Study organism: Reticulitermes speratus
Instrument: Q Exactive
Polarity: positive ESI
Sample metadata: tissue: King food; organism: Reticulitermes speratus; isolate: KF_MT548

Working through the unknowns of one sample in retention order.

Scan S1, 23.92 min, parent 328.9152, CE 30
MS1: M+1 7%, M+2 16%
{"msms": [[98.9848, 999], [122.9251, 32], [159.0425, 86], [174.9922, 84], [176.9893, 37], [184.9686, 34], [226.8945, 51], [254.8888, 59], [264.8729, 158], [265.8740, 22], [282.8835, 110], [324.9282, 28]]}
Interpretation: Likely inorganic or metal-containing ion. Estimated probability 0.80.

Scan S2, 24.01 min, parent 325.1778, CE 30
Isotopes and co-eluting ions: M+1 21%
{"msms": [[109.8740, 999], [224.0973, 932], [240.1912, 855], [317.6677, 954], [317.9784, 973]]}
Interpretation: The ion is C16H30KO4+. This ion alone may not settle the call. Much of the strong signal is not assigned to this ion.

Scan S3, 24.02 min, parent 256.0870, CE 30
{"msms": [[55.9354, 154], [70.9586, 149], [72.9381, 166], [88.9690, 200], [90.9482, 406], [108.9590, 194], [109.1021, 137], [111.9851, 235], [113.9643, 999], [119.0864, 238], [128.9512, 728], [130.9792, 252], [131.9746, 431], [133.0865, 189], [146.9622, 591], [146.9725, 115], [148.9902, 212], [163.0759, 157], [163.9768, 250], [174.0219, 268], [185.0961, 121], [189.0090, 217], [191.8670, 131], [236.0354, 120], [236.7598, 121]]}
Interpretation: Likely iron adduct ion: FeC10H20N2O2+. Estimated probability 0.95.
